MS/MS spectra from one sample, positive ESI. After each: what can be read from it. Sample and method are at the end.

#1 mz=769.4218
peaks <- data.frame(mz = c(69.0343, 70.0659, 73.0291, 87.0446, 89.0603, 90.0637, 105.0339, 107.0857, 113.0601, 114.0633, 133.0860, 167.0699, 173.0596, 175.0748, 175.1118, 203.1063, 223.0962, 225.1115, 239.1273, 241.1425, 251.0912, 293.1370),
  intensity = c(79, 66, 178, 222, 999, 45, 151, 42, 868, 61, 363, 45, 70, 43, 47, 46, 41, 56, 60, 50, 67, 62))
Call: Small ions: 89.0603 C4H9O2+, 87.0446 C4H7O2+, 73.0291 C3H5O2+, 70.0659 C4H8N+. Often a marker: 89.0603 (polyethylene glycol unit); isomers are possible. It comes off at 9.3 min.

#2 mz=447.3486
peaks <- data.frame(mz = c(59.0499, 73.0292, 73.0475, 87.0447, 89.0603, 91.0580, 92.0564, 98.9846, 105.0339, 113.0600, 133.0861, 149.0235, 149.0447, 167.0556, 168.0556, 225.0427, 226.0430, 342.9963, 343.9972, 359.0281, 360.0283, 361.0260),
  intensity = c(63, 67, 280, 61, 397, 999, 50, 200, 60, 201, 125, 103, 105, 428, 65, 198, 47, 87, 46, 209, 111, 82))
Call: Small ions: 89.0603 C4H9O2+, 87.0447 C4H7O2+, 73.0292 C3H5O2+, 59.0499 C3H7O+. Often a marker: 89.0603 (polyethylene glycol unit); isomers are possible. It comes off at 9.2 min.

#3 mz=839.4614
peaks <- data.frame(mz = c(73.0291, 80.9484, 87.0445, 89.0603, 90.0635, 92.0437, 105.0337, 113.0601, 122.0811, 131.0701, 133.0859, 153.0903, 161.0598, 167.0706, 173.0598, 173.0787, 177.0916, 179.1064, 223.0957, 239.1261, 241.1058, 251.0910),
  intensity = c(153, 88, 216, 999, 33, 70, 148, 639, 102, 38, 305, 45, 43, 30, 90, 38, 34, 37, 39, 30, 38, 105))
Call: Small ions: 122.0811 C4H12NO3+, 89.0603 C4H9O2+, 87.0445 C4H7O2+, 73.0291 C3H5O2+. Often a marker: 89.0603 (polyethylene glycol unit); isomers are possible. It comes off at 9.2 min.

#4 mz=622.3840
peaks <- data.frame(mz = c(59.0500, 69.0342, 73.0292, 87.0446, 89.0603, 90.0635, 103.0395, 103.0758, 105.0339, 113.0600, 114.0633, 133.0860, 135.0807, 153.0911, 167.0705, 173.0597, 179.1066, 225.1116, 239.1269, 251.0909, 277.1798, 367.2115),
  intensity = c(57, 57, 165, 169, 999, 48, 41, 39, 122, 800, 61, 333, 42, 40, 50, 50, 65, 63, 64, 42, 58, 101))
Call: Small ions: 89.0603 C4H9O2+, 87.0446 C4H7O2+, 73.0292 C3H5O2+, 59.0500 C3H7O+. Often a marker: 89.0603 (polyethylene glycol unit); isomers are possible. It comes off at 9.3 min.

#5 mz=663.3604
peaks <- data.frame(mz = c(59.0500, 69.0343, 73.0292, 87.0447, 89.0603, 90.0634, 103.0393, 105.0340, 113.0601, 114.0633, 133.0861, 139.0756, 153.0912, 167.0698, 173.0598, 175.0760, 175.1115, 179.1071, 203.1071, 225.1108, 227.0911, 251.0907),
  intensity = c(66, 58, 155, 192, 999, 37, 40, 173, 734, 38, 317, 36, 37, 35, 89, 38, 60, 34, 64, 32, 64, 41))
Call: Small ions: 89.0603 C4H9O2+, 87.0447 C4H7O2+, 73.0292 C3H5O2+, 59.0500 C3H7O+. Often a marker: 89.0603 (polyethylene glycol unit); isomers are possible. Ranked ion formulas (unconfirmed): C32H55O14+ (94% of fragment height). It comes off at 9.3 min.

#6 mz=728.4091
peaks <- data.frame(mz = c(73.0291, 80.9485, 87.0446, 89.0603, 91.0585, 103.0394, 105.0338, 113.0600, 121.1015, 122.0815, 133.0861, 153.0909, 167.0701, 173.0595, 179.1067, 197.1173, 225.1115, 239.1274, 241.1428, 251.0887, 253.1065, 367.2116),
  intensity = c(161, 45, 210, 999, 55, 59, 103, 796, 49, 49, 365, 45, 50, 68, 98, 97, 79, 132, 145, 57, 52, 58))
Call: Small ions: 89.0603 C4H9O2+, 87.0446 C4H7O2+, 73.0291 C3H5O2+. Often a marker: 89.0603 (polyethylene glycol unit); isomers are possible. Ranked ion formulas (unconfirmed): C33H62NO16+ (97% of fragment height). It comes off at 9.2 min.

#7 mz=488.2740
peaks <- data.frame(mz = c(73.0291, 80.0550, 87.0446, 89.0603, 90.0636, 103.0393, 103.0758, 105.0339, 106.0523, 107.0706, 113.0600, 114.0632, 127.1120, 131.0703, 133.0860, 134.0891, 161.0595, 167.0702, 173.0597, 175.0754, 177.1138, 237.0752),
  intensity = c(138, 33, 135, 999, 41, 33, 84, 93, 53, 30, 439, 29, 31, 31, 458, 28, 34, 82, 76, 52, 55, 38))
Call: Best ion formula, uncertain: C20H42NO12+. The call may need more than this one scan. It comes off at 9.2 min.
Peak formulas, by exact mass: 73.0291 C3H5O2+; 87.0446 C4H7O2+; 89.0603 C4H9O2+; 103.0758 C5H11O2+; 105.0339 C7H5O+; 113.0600 C6H9O2+; 167.0702 C9H11O3+; 175.0754 C11H11O2+; 177.1138 C8H17O4+
Chance of each structure for C20H38O12 [M+NH4]+: COC(=O)COCCOCCOCCOCCOCCOCCOCCOCC(=O)OC: 19%; O=C(O)CCOCCOCCOCCOCCOCCOCCOCCOCCC(=O)O: 15%; something else: 66%

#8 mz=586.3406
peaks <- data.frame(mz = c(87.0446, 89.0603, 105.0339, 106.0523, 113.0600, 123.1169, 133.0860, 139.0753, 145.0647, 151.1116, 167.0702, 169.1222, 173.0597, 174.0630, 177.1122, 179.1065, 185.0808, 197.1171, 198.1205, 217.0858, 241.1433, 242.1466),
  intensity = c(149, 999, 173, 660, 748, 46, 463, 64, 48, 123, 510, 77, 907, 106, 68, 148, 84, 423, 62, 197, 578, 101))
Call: Small ions: 89.0603 C4H9O2+, 87.0446 C4H7O2+. Often a marker: 89.0603 (polyethylene glycol unit); isomers are possible. It comes off at 9.2 min.

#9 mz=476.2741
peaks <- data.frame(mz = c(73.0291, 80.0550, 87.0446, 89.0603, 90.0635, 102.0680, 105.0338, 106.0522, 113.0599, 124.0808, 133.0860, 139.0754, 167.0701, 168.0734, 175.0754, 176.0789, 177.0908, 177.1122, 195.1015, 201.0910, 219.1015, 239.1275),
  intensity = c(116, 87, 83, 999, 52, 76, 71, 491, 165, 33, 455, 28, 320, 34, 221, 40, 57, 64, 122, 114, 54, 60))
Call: Small ions: 89.0603 C4H9O2+, 87.0446 C4H7O2+, 73.0291 C3H5O2+. Often a marker: 89.0603 (polyethylene glycol unit); isomers are possible. It comes off at 9.2 min.

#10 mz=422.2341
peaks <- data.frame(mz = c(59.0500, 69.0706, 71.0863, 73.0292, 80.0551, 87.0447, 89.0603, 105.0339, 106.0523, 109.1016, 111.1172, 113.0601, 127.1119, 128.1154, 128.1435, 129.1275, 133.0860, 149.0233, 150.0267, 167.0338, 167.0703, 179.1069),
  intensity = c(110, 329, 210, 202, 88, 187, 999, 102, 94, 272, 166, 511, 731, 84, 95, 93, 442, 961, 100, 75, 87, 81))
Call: Small ions: 128.1435 C8H18N+, 111.1172 C8H15+, 89.0603 C4H9O2+, 87.0447 C4H7O2+, 73.0292 C3H5O2+, 71.0863 C5H11+, 69.0706 C5H9+, 59.0500 C3H7O+. Often a marker: 89.0603 (polyethylene glycol unit); isomers are possible. It comes off at 9.3 min.

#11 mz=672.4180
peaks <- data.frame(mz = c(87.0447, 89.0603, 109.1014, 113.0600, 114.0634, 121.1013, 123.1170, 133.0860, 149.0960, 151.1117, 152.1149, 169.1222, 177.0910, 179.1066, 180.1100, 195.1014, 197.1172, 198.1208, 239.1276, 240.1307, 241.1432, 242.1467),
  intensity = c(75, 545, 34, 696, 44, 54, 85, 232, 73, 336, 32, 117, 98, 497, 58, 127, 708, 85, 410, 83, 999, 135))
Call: Best ion formula, uncertain: C31H62NO14+. It comes off at 9.2 min.
Peak formulas, by exact mass: 87.0447 C4H7O2+; 89.0603 C4H9O2+; 113.0600 C6H9O2+; 121.1013 C9H13+; 123.1170 C9H15+; 149.0960 C10H13O+; 151.1117 C10H15O+; 169.1222 C10H17O2+; 177.0910 C11H13O2+; 179.1066 C11H15O2+; 195.1014 C11H15O3+; 197.1172 C11H17O3+; 239.1276 C13H19O4+; 241.1432 C13H21O4+

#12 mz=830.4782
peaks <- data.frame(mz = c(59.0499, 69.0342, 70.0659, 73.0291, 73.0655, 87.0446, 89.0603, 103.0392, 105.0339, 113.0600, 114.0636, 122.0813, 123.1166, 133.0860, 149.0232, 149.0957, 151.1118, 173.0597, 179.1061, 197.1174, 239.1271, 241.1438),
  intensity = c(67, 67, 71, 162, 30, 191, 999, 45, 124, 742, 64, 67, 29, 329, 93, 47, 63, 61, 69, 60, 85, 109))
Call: Small ions: 122.0813 C4H12NO3+, 89.0603 C4H9O2+, 87.0446 C4H7O2+, 73.0291 C3H5O2+, 70.0659 C4H8N+, 59.0499 C3H7O+. Often a marker: 89.0603 (polyethylene glycol unit); isomers are possible. It comes off at 9.2 min.

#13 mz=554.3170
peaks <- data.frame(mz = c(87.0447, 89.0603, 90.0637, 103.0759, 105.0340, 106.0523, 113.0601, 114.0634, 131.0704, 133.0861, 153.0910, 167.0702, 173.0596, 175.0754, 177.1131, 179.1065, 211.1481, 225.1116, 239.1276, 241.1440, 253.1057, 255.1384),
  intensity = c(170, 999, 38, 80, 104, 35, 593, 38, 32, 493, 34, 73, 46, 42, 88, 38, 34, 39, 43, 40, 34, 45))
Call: Small ions: 89.0603 C4H9O2+, 87.0447 C4H7O2+. Often a marker: 89.0603 (polyethylene glycol unit); isomers are possible. Ranked ion formulas (unconfirmed): C25H48NO12+ (91% of fragment height). It comes off at 9.2 min.

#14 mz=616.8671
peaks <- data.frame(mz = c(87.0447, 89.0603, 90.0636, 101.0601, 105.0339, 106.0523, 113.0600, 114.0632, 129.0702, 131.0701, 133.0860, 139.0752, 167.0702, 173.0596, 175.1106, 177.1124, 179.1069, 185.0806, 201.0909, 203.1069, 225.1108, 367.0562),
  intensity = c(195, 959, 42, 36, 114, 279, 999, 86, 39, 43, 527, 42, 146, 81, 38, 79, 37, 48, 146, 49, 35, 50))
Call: Small ions: 89.0603 C4H9O2+, 87.0447 C4H7O2+. Often a marker: 89.0603 (polyethylene glycol unit); isomers are possible. It comes off at 9.2 min.

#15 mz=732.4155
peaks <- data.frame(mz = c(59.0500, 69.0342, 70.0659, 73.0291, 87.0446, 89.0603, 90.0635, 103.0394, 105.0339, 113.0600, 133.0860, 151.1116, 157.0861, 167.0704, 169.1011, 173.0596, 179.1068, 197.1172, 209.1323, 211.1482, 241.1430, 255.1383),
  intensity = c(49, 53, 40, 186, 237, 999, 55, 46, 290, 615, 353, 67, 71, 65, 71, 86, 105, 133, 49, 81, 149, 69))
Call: Small ions: 89.0603 C4H9O2+, 87.0446 C4H7O2+, 73.0291 C3H5O2+. Often a marker: 89.0603 (polyethylene glycol unit); isomers are possible. Ranked ion formulas (unconfirmed): C36H62NO14+ (97% of fragment height). It comes off at 9.3 min.

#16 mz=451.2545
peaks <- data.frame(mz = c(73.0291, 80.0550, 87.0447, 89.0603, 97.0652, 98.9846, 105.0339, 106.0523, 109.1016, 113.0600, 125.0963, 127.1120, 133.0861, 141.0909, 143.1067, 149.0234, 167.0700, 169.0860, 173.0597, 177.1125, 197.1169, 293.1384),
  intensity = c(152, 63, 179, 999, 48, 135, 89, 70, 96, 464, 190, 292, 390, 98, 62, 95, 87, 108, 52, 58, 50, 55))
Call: Small ions: 89.0603 C4H9O2+, 87.0447 C4H7O2+, 73.0291 C3H5O2+. Often a marker: 89.0603 (polyethylene glycol unit); isomers are possible. It comes off at 9.3 min.

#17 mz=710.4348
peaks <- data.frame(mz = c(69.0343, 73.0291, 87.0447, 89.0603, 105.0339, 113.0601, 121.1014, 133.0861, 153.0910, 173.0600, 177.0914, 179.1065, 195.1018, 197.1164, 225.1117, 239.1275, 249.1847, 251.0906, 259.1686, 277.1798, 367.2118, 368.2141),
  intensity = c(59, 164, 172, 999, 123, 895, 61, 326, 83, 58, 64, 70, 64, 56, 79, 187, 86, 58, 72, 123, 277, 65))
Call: Small ions: 89.0603 C4H9O2+, 87.0447 C4H7O2+, 73.0291 C3H5O2+. Often a marker: 89.0603 (polyethylene glycol unit); isomers are possible. Ranked ion formulas (unconfirmed): C34H64NO14+ (100% of fragment height). It comes off at 9.3 min.

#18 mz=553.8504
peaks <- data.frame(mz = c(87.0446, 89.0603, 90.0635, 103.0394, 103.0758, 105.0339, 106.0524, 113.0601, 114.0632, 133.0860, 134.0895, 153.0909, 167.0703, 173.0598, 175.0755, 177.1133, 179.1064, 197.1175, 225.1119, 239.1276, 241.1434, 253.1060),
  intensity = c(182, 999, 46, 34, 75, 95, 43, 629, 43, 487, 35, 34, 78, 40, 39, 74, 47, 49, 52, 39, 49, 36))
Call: Small ions: 89.0603 C4H9O2+, 87.0446 C4H7O2+. Often a marker: 89.0603 (polyethylene glycol unit); isomers are possible. It comes off at 9.3 min.

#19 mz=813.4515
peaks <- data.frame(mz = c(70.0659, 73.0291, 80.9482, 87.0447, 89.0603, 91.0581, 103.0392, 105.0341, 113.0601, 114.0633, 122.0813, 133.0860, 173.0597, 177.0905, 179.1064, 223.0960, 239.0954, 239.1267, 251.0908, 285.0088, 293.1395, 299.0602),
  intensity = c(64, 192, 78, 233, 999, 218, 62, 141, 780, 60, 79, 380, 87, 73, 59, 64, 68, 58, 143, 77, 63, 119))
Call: Small ions: 122.0813 C4H12NO3+, 103.0392 C4H7O3+, 89.0603 C4H9O2+, 87.0447 C4H7O2+, 73.0291 C3H5O2+, 70.0659 C4H8N+. Often a marker: 89.0603 (polyethylene glycol unit); isomers are possible. It comes off at 9.3 min.

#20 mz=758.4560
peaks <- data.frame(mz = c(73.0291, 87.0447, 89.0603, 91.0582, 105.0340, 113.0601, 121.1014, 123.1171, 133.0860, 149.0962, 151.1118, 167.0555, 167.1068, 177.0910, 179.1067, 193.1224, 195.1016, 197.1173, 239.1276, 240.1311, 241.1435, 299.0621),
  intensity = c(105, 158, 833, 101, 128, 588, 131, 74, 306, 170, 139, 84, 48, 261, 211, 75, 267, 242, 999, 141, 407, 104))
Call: Small ions: 89.0603 C4H9O2+, 87.0447 C4H7O2+, 73.0291 C3H5O2+. Often a marker: 89.0603 (polyethylene glycol unit); isomers are possible. It comes off at 9.3 min.

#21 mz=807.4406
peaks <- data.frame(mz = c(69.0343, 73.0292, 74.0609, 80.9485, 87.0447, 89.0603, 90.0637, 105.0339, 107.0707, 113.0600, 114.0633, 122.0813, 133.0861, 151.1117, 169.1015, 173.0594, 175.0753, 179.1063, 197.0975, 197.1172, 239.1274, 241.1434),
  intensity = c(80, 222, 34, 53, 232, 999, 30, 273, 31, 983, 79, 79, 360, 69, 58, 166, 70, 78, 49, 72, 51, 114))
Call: Small ions: 122.0813 C4H12NO3+, 89.0603 C4H9O2+, 87.0447 C4H7O2+, 73.0292 C3H5O2+. Often a marker: 89.0603 (polyethylene glycol unit); isomers are possible. It comes off at 9.3 min.

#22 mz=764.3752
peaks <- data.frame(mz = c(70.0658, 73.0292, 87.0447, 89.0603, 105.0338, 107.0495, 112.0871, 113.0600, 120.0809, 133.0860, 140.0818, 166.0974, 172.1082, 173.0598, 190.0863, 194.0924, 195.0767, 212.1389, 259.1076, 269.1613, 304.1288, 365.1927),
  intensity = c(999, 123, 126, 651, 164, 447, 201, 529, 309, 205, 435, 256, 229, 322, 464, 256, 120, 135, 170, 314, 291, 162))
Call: Best ion formula, uncertain: C37H50N9O9+. This scan alone may not settle the call. It comes off at 9.2 min.
Peak formulas, by exact mass: 70.0658 C4H8N+; 73.0292 C3H5O2+; 87.0447 C4H7O2+; 105.0338 C7H5O+; 107.0495 C7H7O+; 112.0871 C5H10N3+; 113.0600 C6H9O2+; 120.0809 C8H10N+; 140.0818 C6H10N3O+; 166.0974 C8H12N3O+; 172.1082 C7H14N3O2+

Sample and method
Organism: Theonella swinhoei
Acquired on: Q Exactive
Study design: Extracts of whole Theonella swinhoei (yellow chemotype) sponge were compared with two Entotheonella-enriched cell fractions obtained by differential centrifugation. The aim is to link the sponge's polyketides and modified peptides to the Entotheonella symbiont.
Sample: strain: yellow chemotype
Data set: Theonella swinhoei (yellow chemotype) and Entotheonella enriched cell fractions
